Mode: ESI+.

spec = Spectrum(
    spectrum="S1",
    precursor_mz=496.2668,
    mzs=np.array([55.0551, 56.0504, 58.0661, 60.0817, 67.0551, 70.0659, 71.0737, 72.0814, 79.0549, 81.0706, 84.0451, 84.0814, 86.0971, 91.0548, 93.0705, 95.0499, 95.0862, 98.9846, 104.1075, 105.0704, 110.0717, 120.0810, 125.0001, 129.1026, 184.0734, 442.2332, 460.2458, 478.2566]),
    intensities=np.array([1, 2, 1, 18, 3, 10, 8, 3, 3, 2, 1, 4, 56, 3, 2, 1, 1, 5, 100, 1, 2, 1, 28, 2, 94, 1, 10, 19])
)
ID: Mass differences fit H2O to 478.2566. Candidate ion formulas, none certain: C22H43NO9P+ 0.58; C27H39NNaO6+ 0.32; C24H43KNO7+ 0.09. If right, neutral C22H42NO9P, [M+H]+. Assuming C22H43NO9P+: peaks explained: 478.2566 C22H41NO8P+, 460.2458 C22H39NO7P+, 184.0734 C5H15NO4P+, 125.0001 C2H6O4P+, 104.1075 C5H14NO+, 98.9846 H4O4P+, 86.0971 C5H12N+, 70.0659 C4H8N+, 60.0817 C3H10N+. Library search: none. Energy setting: 27.5.

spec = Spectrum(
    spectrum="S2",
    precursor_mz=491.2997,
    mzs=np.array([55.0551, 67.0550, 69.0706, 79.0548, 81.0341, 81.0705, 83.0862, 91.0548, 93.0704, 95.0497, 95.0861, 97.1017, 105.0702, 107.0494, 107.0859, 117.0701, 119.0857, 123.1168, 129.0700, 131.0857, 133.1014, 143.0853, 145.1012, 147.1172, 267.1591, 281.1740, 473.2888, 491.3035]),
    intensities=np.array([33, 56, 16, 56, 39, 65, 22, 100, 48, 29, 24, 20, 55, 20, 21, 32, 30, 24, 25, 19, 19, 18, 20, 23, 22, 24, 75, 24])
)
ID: Low-mass fragments fit 147.1172 C11H15+, 145.1012 C11H13+, 133.1014 C10H13+, 131.0857 C10H11+, 129.0700 C10H9+, 123.1168 C9H15+, 119.0857 C9H11+, 117.0701 C9H9+, 107.0859 C8H11+, 107.0494 C7H7O+, 105.0702 C8H9+, 97.1017 C7H13+, 95.0861 C7H11+, 95.0497 C6H7O+, 93.0704 C7H9+, 91.0548 C7H7+, 83.0862 C6H11+, 81.0705 C6H9+, 81.0341 C5H5O+, 79.0548 C6H7+. Commonly read as 91.0548 (benzyl or tropylium), though other structures fit. No formula scored well. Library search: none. Energy setting: 27.5.

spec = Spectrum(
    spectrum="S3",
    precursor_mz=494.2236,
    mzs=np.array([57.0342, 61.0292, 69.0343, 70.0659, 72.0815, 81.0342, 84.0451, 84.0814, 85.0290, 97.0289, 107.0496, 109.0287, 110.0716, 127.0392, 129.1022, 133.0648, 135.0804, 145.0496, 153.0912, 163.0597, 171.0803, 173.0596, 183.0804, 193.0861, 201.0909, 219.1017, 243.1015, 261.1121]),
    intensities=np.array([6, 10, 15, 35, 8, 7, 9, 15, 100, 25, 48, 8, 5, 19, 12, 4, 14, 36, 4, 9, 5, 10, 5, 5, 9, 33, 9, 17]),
    annotation=["C3H5O+", "C2H5O2+", "C4H5O+", "", "", "C5H5O+", "", "", "C4H5O2+", "C5H5O2+", "C7H7O+", "C6H5O2+", "", "C6H7O3+", "", "C9H9O+", "C9H11O+", "C6H9O4+", "", "C6H11O5+", "C12H11O+", "C11H9O2+", "C13H11O+", "C11H13O3+", "C13H13O2+", "C13H15O3+", "C15H15O3+", "C15H17O4+"]
)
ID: Tentative composition C21H36NO12+. Energy setting: 27.5.

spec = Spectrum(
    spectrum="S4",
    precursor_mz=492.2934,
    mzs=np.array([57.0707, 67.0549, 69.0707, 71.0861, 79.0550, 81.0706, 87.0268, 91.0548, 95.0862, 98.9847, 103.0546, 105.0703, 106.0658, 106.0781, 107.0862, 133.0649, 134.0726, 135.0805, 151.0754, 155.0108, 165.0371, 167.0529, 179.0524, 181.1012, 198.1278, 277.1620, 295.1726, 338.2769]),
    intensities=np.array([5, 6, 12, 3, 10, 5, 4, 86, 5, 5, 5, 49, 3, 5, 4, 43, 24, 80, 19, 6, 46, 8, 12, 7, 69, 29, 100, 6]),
    annotation=["C4H9+", "C5H7+", "C5H9+", "", "C6H7+", "C6H9+", "", "C7H7+", "C7H11+", "", "C8H7+", "C8H9+", "", "", "", "C9H9O+", "C9H10O+•", "C9H11O+", "C9H11O2+", "", "C9H9OS+", "C9H11OS+", "C10H11OS+", "C14H13+", "C14H16N+", "C17H25OS+", "C17H27O2S+", ""]
)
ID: Tentative composition C31H42NO2S+. Energy setting: 27.5.

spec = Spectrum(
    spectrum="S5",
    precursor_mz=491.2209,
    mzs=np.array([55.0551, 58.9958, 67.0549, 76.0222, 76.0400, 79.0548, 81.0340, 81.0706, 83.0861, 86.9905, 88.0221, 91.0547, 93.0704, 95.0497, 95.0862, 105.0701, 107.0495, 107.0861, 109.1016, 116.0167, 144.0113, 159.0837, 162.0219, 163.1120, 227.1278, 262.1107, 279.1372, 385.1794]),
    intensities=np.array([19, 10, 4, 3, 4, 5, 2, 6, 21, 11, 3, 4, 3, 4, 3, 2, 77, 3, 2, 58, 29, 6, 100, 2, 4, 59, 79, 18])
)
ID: Candidate ion formulas, none certain: C25H35N2O6S+ 0.59. Assuming C25H35N2O6S+: fragment formulas: 385.1794 C18H29N2O5S+, 279.1372 C11H23N2O4S+, 162.0219 C5H8NO3S+, 159.0837 C8H15OS+, 144.0113 C5H6NO2S+, 116.0167 C4H6NOS+, 107.0495 C7H7O+, 86.9905 C3H3OS+, 83.0861 C6H11+, 81.0706 C6H9+, 79.0548 C6H7+, 67.0549 C5H7+, 58.9958 C2H3S+, 55.0551 C4H7+. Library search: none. Energy setting: 27.5.

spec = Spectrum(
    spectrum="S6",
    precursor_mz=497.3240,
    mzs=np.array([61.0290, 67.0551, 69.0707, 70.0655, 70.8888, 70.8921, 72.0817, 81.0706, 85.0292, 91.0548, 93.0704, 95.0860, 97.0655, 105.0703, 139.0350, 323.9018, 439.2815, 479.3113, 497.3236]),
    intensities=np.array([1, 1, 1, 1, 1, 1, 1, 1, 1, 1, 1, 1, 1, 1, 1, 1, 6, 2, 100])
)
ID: Low-mass fragments fit 105.0703 C8H9+, 97.0655 C6H9O+, 95.0860 C7H11+, 93.0704 C7H9+, 91.0548 C7H7+, 81.0706 C6H9+, 70.0655 C4H8N+, 61.0290 C2H5O2+. No formula scored well. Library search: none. Energy setting: 27.5.

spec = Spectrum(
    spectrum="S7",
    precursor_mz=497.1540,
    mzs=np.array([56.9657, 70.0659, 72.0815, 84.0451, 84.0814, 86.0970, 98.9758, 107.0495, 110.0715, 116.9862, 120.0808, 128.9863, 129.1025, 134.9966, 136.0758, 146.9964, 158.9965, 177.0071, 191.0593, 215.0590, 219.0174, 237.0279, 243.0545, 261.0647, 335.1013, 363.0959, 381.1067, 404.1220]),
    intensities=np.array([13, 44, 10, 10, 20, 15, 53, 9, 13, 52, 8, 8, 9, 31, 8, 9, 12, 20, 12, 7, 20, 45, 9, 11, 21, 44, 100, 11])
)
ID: Mass differences fit C6H10O5 to 335.1013. Low-mass fragments fit 136.0758 C8H10NO+, 129.1025 C6H13N2O+, 120.0808 C8H10N+, 110.0715 C5H8N3+, 107.0495 C7H7O+, 86.0970 C5H12N+, 84.0814 C5H10N+, 84.0451 C4H6NO+, 72.0815 C4H10N+. Commonly read as 86.0970 (leucine or isoleucine immonium), 84.0814 (lysine or pipecolate immonium), though other structures fit. No formula scored well. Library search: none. Energy setting: 27.5.

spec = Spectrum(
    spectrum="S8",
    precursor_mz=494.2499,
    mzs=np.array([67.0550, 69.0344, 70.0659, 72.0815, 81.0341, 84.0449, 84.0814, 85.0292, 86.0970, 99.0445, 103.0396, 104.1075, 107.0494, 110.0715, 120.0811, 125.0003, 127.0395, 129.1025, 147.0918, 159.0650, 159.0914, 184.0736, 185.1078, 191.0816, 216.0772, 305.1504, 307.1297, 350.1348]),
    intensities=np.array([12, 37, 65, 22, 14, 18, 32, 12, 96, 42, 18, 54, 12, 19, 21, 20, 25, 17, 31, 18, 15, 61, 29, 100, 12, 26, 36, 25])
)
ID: Low-mass fragments fit 147.0918 C9H11N2+, 129.1025 C6H13N2O+, 127.0395 C6H7O3+, 120.0811 C8H10N+, 110.0715 C5H8N3+, 107.0494 C7H7O+, 104.1075 C5H14NO+, 103.0396 C4H7O3+, 99.0445 C5H7O2+, 86.0970 C5H12N+, 85.0292 C4H5O2+, 84.0814 C5H10N+, 84.0449 C4H6NO+, 81.0341 C5H5O+. Commonly read as 120.0811 (phenylalanine immonium), 110.0715 (histidine immonium), 104.1075 (choline), though other structures fit. No formula scored well. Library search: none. Energy setting: 27.5.

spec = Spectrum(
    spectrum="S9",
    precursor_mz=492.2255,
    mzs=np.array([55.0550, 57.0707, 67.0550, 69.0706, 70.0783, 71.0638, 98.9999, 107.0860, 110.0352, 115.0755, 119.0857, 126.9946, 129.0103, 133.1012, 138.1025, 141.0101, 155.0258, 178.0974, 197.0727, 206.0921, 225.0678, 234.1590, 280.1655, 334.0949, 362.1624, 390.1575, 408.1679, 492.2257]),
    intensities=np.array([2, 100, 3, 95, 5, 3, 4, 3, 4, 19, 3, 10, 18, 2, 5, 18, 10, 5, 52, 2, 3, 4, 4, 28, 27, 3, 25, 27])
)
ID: Low-mass fragments fit 115.0755 C6H11O2+, 69.0706 C5H9+. No formula scored well. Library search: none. Energy setting: 27.5.

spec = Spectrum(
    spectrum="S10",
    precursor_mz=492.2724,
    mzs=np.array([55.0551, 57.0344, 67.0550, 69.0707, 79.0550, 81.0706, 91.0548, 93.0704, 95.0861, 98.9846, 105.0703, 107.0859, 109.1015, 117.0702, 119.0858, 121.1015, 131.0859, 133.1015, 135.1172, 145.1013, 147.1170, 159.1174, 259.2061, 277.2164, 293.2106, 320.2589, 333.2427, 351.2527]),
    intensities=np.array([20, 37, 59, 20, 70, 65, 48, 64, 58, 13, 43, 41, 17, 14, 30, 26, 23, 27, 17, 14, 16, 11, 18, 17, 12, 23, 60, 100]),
    annotation=["C4H7+", "C3H5O+", "C5H7+", "C5H9+", "C6H7+", "C6H9+", "C7H7+", "C7H9+", "C7H11+", "H4O4P+", "C8H9+", "C8H11+", "C8H13+", "C9H9+", "C9H11+", "C9H13+", "C10H11+", "C10H13+", "C10H15+", "C11H13+", "C11H15+", "C12H15+", "C18H27O+", "C18H29O2+", "", "C20H34NO2+", "C21H33O3+", ""]
)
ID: Tentative composition C23H43NO8P+. Energy setting: 27.5.

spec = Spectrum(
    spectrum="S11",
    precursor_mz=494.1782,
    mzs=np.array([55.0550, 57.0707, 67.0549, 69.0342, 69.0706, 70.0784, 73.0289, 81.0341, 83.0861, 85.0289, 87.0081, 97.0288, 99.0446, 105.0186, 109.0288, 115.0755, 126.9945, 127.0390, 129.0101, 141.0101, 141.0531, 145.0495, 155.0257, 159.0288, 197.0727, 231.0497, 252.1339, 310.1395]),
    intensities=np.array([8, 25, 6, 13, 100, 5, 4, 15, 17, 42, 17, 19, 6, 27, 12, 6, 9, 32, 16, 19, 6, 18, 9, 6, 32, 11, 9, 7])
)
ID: Low-mass fragments fit 127.0390 C6H7O3+, 115.0755 C6H11O2+, 109.0288 C6H5O2+, 105.0186 C3H5O4+, 99.0446 C5H7O2+, 97.0288 C5H5O2+, 87.0081 C3H3O3+, 85.0289 C4H5O2+, 83.0861 C6H11+, 81.0341 C5H5O+, 69.0342 C4H5O+, 67.0549 C5H7+. No formula scored well. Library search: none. Energy setting: 27.5.

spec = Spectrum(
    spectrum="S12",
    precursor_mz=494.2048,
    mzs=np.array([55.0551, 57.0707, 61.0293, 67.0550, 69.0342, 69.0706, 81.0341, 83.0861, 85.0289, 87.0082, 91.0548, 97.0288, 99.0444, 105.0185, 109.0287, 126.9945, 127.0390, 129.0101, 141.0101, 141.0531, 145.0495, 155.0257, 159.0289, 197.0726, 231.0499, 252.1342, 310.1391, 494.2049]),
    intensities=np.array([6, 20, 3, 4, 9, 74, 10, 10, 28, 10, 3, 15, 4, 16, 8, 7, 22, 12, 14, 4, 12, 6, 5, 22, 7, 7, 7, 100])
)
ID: Low-mass fragments fit 127.0390 C6H7O3+, 109.0287 C6H5O2+, 105.0185 C3H5O4+, 99.0444 C5H7O2+, 97.0288 C5H5O2+, 87.0082 C3H3O3+, 85.0289 C4H5O2+, 83.0861 C6H11+, 81.0341 C5H5O+. No formula scored well. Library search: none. Energy setting: 27.5.

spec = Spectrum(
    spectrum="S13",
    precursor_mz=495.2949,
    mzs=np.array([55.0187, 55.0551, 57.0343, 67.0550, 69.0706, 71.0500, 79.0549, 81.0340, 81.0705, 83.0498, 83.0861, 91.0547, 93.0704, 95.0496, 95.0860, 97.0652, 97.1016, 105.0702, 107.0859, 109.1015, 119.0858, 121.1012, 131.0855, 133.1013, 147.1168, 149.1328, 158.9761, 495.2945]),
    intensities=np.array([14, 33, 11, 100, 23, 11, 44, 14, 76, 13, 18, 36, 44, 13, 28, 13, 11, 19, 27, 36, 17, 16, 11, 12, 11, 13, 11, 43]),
    annotation=["C3H3O+", "C4H7+", "C3H5O+", "C5H7+", "C5H9+", "C4H7O+", "C6H7+", "C5H5O+", "C6H9+", "C5H7O+", "C6H11+", "C7H7+", "C7H9+", "C6H7O+", "C7H11+", "C6H9O+", "C7H13+", "C8H9+", "C8H11+", "C8H13+", "C9H11+", "C9H13+", "C10H11+", "C10H13+", "C11H15+", "C11H17+", "", "precursor"]
)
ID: Tentative composition C27H43O8+. Energy setting: 27.5.

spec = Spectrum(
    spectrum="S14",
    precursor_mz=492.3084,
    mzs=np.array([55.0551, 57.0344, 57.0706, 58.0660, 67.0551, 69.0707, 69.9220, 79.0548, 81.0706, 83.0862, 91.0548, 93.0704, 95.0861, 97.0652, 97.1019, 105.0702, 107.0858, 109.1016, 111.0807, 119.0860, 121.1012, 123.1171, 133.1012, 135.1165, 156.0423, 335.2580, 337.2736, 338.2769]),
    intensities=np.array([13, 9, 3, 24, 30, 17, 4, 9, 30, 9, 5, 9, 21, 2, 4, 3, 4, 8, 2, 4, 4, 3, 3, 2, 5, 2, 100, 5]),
    annotation=["C4H7+", "C3H5O+", "", "C3H8N+", "C5H7+", "C5H9+", "", "C6H7+", "C6H9+", "C6H11+", "C7H7+", "C7H9+", "C7H11+", "", "", "", "", "C8H13+", "", "", "", "", "", "", "C3H11NO4P+", "", "C21H37O3+", ""]
)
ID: Ion C24H47NO7P+, likely [M+H]+ of C24H46NO7P; structure open. Energy setting: 27.5.
Candidates for C24H46NO7P [M+H]+, with the chance of each: CCCCCC=CCC=CCCCCCCCC(=O)OC(CO)COP(=O)(O)OCCNC (in silico), p=0.09; CCCCCC=CCC=CCCCCCCCC(=O)OCC(O)COP(=O)(O)OCCNC (in silico), p=0.06; something else, p=0.85

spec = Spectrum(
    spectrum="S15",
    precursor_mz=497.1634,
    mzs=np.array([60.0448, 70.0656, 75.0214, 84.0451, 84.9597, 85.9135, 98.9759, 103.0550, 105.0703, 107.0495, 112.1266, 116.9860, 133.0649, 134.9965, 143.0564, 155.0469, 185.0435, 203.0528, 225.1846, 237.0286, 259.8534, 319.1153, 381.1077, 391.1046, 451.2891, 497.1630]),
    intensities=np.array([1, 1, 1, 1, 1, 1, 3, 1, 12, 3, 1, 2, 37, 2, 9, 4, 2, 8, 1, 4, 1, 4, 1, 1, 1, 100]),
    annotation=["", "", "", "", "", "", "", "", "C8H9+", "C7H7O+", "", "", "C9H9O+", "", "", "C9H8NaO+", "C6H10NaO5+", "C6H12NaO6+", "", "", "", "C15H20NaO6+", "", "", "", "precursor"]
)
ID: Tentative composition C21H30NaO12+. Energy setting: 27.5.

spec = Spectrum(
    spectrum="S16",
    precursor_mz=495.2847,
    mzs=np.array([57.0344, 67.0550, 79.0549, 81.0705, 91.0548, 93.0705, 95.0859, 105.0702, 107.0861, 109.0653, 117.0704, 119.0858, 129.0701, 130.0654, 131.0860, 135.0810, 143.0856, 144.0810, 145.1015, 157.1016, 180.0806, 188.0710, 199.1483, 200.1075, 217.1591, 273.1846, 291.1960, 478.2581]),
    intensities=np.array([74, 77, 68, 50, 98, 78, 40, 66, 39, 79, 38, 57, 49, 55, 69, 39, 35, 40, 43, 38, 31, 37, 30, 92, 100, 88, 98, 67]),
    annotation=["C3H5O+", "C5H7+", "C6H7+", "C6H9+", "C7H7+", "C7H9+", "C7H11+", "C8H9+", "C8H11+", "C7H9O+", "C9H9+", "C9H11+", "C10H9+", "C9H8N+", "C10H11+", "C9H11O+", "C11H11+", "C10H10N+", "C11H13+", "C12H13+", "C13H10N+", "C11H10NO2+", "C15H19+", "C13H14NO+", "C15H21O+", "", "C18H27O3+", ""]
)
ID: Tentative composition C29H39N2O5+. Energy setting: 27.5.

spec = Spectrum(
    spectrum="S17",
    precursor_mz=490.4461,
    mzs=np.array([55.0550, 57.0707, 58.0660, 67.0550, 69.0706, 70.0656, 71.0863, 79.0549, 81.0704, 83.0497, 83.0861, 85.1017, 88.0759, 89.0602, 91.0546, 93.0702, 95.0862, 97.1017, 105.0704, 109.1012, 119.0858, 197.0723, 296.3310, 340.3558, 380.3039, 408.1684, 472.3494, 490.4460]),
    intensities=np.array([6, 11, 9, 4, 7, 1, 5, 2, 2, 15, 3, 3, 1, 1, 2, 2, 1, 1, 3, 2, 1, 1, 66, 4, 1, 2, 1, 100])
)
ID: Tentative composition C28H60NO5+. Energy setting: 27.5.

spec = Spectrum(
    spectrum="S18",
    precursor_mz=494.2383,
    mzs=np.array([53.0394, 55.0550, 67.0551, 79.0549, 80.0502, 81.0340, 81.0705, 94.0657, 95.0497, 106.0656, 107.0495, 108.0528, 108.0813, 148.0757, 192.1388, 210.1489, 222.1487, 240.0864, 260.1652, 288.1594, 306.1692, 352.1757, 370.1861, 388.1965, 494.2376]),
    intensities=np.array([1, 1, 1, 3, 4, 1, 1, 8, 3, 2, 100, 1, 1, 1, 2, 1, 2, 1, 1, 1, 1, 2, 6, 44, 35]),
    annotation=["", "", "", "", "C5H6N+", "", "", "C6H8N+", "", "", "C7H7O+", "", "", "", "", "", "", "", "", "", "", "", "C18H28NO7+", "C18H30NO8+", "precursor"]
)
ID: Ion C25H36NO9+, likely [M+H]+ of C25H35NO9; structure open. Energy setting: 27.5.

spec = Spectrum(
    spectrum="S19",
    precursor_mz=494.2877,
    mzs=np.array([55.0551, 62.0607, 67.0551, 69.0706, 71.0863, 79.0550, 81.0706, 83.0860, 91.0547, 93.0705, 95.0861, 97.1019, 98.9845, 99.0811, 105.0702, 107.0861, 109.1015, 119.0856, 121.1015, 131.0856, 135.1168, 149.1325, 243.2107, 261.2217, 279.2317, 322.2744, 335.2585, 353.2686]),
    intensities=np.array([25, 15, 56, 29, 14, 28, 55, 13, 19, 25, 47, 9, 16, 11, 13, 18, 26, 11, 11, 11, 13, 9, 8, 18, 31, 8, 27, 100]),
    annotation=["C4H7+", "C2H8NO+", "C5H7+", "C5H9+", "C5H11+", "C6H7+", "C6H9+", "C6H11+", "C7H7+", "C7H9+", "C7H11+", "C7H13+", "H4O4P+", "C6H11O+", "C8H9+", "C8H11+", "C8H13+", "C9H11+", "C9H13+", "C10H11+", "C10H15+", "C11H17+", "C18H27+", "C18H29O+", "C18H31O2+", "C20H36NO2+", "C21H35O3+", "C21H37O4+"]
)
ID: Ion C23H45NO8P+, likely [M+H]+ of C23H44NO8P; structure open. Energy setting: 27.5.

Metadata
Organism listed for the study: Cucurbita moschata
MS platform: Q Exactive
Title: Reference metabolome of Cucurbita moschata, several tissues, redundant spectra removed
